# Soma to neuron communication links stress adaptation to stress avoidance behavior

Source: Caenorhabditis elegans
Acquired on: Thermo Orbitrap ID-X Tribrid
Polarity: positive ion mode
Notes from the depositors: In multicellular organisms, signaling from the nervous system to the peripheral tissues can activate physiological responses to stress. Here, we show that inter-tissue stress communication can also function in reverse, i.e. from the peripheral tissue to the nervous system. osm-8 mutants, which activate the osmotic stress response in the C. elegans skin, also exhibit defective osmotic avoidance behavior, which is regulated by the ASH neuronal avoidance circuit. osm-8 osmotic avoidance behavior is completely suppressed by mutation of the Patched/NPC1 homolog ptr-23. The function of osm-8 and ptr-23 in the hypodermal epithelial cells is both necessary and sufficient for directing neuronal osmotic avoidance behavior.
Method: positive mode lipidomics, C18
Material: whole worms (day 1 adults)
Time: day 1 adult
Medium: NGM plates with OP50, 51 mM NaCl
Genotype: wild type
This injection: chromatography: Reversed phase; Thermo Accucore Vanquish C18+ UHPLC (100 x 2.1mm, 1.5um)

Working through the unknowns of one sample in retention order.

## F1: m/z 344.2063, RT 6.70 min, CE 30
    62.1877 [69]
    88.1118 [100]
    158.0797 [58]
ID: The ion is C17H30NO6+. This ion alone may not settle the call. The spectrum may be mixed.

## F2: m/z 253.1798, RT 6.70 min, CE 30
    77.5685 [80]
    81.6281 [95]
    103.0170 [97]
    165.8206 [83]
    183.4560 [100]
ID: The ion is C15H25O3+. A better scan would help confirm this. Some main peaks are unassigned, so the spectrum may be mixed. The spectrum may be mixed.

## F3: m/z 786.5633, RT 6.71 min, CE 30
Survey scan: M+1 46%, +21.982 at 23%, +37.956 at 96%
    184.0731 [100] [C5H15NO4P+]
ID: Ion formula probably C43H81NO9P+.

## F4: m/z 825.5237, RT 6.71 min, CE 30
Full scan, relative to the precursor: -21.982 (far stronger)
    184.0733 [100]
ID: Ion formula probably C46H76NNaO8P+. Class: Glycerophospholipids. The selected precursor is its M+1 isotope peak. Estimated probability 0.83.

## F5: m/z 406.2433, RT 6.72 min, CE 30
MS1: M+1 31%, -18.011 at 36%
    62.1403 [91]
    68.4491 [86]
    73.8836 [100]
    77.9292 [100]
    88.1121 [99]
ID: Ion formula probably C19H36NO8+. A better scan would help confirm this. Some main peaks are unassigned, so the spectrum may be mixed.

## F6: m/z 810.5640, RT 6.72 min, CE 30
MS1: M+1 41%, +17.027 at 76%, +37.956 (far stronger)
    184.0519 [4]
    184.0732 [100] [C5H15NO4P+]
    810.5609 [4] [C45H81NO9P+ precursor]
ID: The ion is C45H81NO9P+. Class: Glycerophospholipids. A better scan would help confirm this. Estimated probability 0.93.

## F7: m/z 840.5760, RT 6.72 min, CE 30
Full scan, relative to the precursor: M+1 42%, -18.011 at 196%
    184.0732 [100] [C5H15NO4P+]
    185.0773 [3]
ID: Ion formula probably C46H83NO10P+. Class: Glycerophospholipids. Estimated probability 0.81.
Possible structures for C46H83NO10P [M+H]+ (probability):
4% CCCCCC=CCC1OC1CCCCCCCC(=O)OC(COC(=O)CCCCCCCCCCc1oc(CCC)c(C)c1C)COP(=O)(O)OCC[N+](C)(C)C
4% CCCCCC=CCC1OC1CCCCCCCC(=O)OC(COC(=O)CCCCCCCCc1oc(CCCCC)c(C)c1C)COP(=O)(O)OCC[N+](C)(C)C
4% CCCCCC=CCC1OC1CCCCCCCC(=O)OCC(COP(=O)(O)OCC[N+](C)(C)C)OC(=O)CCCCCCCCCCc1oc(CCC)c(C)c1C
3% CCCCCC1OC1CC=CCCCCCCCC(=O)OCC(COP(=O)(O)OCC[N+](C)(C)C)OC(=O)CCCCCCCCCCc1oc(CCC)c(C)c1C
85% other

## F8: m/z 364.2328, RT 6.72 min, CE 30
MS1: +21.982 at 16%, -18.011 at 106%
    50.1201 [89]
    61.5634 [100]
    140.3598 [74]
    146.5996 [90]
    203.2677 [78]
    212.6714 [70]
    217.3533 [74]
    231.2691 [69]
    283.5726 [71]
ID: Ion formula probably C17H34NO7+. This ion alone may not settle the call. Some main peaks are unassigned, so the spectrum may be mixed.
